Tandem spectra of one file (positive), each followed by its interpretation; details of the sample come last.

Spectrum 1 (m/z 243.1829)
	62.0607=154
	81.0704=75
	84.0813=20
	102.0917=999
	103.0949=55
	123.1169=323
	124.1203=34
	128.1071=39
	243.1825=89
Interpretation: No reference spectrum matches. No formula scored well. Fragments with one fitting formula: 123.1169 C9H15+, 102.0917 C5H12NO+, 81.0704 C6H9+, 62.0607 C2H8NO+. tR 8.0 min.

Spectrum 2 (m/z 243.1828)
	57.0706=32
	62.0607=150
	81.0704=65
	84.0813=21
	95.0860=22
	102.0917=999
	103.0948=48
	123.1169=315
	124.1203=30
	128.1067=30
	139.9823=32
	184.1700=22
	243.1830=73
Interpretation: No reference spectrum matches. No formula scored well. Fragments with one fitting formula: 123.1169 C9H15+, 102.0917 C5H12NO+, 81.0704 C6H9+, 62.0607 C2H8NO+. tR 8.1 min.

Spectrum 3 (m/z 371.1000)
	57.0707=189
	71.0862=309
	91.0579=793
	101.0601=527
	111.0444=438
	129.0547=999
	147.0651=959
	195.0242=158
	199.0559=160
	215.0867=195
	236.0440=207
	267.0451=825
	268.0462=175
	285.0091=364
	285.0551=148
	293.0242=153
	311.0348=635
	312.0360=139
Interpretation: Likely metal adduct ion. (p = 0.52). tR 8.2 min.

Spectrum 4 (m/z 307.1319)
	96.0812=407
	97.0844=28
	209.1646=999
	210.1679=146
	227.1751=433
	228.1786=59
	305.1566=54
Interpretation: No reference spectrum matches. No formula scored well. Precursor loses SO3 to 227.1751. Fragments with one fitting formula: 96.0812 C6H10N+. tR 8.1 min.

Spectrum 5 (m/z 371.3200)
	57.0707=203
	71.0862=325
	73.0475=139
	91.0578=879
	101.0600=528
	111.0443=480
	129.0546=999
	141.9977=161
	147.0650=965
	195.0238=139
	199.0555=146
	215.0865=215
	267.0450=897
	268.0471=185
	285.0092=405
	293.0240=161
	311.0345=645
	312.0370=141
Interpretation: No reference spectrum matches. No formula scored well. Fragments with one fitting formula: 129.0546 C6H9O3+, 111.0443 C6H7O2+, 101.0600 C5H9O2+, 71.0862 C5H11+. tR 8.2 min.

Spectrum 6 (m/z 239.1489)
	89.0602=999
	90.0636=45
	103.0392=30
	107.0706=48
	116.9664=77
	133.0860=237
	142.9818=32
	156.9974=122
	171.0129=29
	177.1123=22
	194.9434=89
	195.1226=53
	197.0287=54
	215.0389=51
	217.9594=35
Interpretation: [M+H]+ of C10H22O6, probably pentaethylene glycol, OCCOCCOCCOCCOCCO. (p = 0.74). tR 7.9 min.
Chance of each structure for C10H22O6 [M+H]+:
  pentaethylene glycol, OCCOCCOCCOCCOCCO 74%
  something else 26%
Assigned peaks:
  195.1226 C8H19O5+
  133.0860 C6H13O3+ from *CCOCCOCCO
  107.0706 C4H11O3+ from *OCCOCCO
  89.0602 C4H9O2+ from *CCOCCO

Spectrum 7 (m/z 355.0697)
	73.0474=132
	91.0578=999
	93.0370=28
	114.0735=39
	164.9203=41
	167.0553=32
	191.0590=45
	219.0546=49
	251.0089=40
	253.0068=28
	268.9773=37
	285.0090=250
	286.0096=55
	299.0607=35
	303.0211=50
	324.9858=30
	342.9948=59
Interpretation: Likely siloxane background ion. (p = 0.95). tR 8.2 min.

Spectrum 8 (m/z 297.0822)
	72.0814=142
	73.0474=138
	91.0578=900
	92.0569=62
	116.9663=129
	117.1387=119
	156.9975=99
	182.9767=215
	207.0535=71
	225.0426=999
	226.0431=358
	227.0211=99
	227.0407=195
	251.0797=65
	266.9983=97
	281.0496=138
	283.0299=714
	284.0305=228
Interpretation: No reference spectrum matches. No formula scored well. Fragments with one fitting formula: 72.0814 C4H10N+. tR 8.2 min.

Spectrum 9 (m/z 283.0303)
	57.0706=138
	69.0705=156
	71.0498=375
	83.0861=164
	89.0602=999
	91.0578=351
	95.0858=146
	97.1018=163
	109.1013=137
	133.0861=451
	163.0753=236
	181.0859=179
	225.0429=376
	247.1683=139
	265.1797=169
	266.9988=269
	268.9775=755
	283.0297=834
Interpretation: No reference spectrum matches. No formula scored well. Fragments with one fitting formula: 71.0498 C4H7O+, 69.0705 C5H9+, 57.0706 C4H9+. tR 8.0 min.

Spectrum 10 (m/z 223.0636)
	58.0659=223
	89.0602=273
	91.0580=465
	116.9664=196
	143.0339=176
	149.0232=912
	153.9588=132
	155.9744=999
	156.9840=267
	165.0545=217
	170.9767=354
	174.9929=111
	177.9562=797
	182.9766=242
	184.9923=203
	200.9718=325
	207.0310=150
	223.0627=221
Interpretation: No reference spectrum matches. No formula scored well. Fragments with one fitting formula: 89.0602 C4H9O2+, 58.0659 C3H8N+. Possible markers: 89.0602 (polyethylene glycol unit). tR 8.0 min.

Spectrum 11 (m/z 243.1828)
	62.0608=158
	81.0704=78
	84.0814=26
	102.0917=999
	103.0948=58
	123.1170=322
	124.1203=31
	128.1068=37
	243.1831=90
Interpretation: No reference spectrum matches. No formula scored well. Fragments with one fitting formula: 123.1170 C9H15+, 102.0917 C5H12NO+, 81.0704 C6H9+, 62.0608 C2H8NO+. tR 8.1 min.

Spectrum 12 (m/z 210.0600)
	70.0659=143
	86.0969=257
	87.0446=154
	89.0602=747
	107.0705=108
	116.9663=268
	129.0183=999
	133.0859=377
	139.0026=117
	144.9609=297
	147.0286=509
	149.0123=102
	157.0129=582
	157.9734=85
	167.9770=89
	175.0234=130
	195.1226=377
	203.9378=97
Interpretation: Best ion formula, uncertain: C6H12NO7+. The call may need more than this one scan. (p = 0.71). tR 8.1 min.
Assigned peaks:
  175.0234 C6H7O6+
  157.0129 C6H5O5+
  147.0286 C5H7O5+
  129.0183 C5H5O4+
  107.0705 C4H11O3+
  89.0602 C4H9O2+
  87.0446 C4H7O2+

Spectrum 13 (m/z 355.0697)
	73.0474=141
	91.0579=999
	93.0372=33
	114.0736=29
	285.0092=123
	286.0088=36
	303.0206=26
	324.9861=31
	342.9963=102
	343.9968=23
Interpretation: Likely siloxane background ion. (p = 0.95). tR 8.0 min.

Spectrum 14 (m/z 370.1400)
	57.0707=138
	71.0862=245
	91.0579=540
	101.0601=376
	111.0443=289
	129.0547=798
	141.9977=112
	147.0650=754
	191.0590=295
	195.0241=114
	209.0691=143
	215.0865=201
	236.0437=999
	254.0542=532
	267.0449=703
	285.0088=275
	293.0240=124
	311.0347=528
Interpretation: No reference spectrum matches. No formula scored well. Fragments with one fitting formula: 129.0547 C6H9O3+, 111.0443 C6H7O2+, 101.0601 C5H9O2+, 71.0862 C5H11+. tR 8.3 min.

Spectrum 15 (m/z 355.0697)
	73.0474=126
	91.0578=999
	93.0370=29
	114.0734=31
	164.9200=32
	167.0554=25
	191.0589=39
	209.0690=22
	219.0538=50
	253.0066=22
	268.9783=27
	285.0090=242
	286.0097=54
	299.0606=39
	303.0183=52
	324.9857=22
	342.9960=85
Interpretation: Likely siloxane background ion. (p = 0.95). tR 8.0 min.

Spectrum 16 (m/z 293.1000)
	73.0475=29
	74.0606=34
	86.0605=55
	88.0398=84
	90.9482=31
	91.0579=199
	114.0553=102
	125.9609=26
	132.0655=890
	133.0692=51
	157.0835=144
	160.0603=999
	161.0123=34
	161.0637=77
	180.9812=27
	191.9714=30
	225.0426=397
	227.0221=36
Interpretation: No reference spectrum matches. No formula scored well. Fragments with one fitting formula: 132.0655 C5H10NO3+, 114.0553 C5H8NO2+, 88.0398 C3H6NO2+, 86.0605 C4H8NO+. tR 8.0 min.

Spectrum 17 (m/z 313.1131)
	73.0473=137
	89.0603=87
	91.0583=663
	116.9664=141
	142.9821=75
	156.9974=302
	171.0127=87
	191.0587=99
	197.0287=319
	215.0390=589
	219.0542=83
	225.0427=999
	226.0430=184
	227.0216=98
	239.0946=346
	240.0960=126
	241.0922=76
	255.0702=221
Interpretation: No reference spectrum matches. No formula scored well. Fragments with one fitting formula: 89.0603 C4H9O2+. tR 8.4 min.

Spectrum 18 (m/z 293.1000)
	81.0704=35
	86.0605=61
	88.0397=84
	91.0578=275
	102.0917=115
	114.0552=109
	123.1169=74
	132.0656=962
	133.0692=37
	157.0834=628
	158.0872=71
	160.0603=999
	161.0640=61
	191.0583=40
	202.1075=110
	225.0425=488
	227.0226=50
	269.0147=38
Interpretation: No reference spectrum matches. No formula scored well. Fragments with one fitting formula: 132.0656 C5H10NO3+, 123.1169 C9H15+, 114.0552 C5H8NO2+, 102.0917 C5H12NO+, 88.0397 C3H6NO2+, 86.0605 C4H8NO+. tR 8.4 min.

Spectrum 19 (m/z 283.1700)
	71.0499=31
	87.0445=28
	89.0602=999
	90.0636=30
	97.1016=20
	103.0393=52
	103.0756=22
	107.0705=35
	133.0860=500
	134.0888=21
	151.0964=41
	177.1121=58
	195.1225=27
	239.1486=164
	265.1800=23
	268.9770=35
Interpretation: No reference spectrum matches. No formula scored well. Fragments with one fitting formula: 133.0860 C6H13O3+, 89.0602 C4H9O2+. Possible markers: 133.0860 (polyethylene glycol unit), 89.0602 (polyethylene glycol unit). tR 8.4 min.

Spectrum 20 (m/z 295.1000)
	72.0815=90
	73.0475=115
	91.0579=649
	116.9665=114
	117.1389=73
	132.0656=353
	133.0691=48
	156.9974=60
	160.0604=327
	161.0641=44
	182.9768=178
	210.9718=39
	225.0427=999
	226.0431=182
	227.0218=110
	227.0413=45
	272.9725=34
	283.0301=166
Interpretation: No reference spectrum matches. No formula scored well. Fragments with one fitting formula: 132.0656 C5H10NO3+, 72.0815 C4H10N+. tR 7.9 min.

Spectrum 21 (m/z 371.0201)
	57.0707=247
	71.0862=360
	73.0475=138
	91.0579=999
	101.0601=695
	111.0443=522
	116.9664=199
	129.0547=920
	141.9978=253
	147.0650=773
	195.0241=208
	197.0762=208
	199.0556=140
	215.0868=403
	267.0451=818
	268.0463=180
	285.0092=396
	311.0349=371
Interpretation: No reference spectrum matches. No formula scored well. Fragments with one fitting formula: 129.0547 C6H9O3+, 111.0443 C6H7O2+, 101.0601 C5H9O2+, 71.0862 C5H11+. tR 8.1 min.

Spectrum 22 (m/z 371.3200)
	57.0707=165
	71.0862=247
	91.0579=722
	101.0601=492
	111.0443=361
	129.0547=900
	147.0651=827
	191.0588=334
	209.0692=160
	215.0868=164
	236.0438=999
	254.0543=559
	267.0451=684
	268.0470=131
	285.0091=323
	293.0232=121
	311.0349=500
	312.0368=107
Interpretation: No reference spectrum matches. No formula scored well. Fragments with one fitting formula: 129.0547 C6H9O3+, 111.0443 C6H7O2+, 101.0601 C5H9O2+, 71.0862 C5H11+. tR 8.4 min.

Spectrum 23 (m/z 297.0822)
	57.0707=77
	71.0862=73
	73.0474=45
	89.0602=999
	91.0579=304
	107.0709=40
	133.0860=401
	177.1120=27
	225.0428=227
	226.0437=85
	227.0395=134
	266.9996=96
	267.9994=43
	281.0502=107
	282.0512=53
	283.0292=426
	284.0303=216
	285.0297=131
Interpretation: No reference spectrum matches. No formula scored well. Fragments with one fitting formula: 133.0860 C6H13O3+, 89.0602 C4H9O2+, 71.0862 C5H11+. Possible markers: 133.0860 (polyethylene glycol unit), 89.0602 (polyethylene glycol unit). tR 8.1 min.

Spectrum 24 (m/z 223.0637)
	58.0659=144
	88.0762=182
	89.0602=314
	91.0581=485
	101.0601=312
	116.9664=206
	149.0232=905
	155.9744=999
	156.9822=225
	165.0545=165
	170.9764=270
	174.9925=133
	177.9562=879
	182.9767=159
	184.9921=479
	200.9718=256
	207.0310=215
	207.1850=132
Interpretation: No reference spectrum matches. No formula scored well. Fragments with one fitting formula: 101.0601 C5H9O2+, 89.0602 C4H9O2+, 58.0659 C3H8N+. Possible markers: 89.0602 (polyethylene glycol unit). tR 8.4 min.

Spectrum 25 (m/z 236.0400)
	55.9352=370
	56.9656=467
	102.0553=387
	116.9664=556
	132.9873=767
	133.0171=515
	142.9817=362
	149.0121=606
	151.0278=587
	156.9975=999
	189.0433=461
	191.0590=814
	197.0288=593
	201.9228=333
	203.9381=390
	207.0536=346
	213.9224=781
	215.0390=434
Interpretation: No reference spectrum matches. No formula scored well. Fragments with one fitting formula: 102.0553 C4H8NO2+. tR 8.0 min.

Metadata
Organism: Theonella swinhoei
MS platform: Q Exactive
Preparation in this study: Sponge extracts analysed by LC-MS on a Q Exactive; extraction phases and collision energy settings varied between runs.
Dataset: Theonella swinhoei (white chemotype)
MassIVE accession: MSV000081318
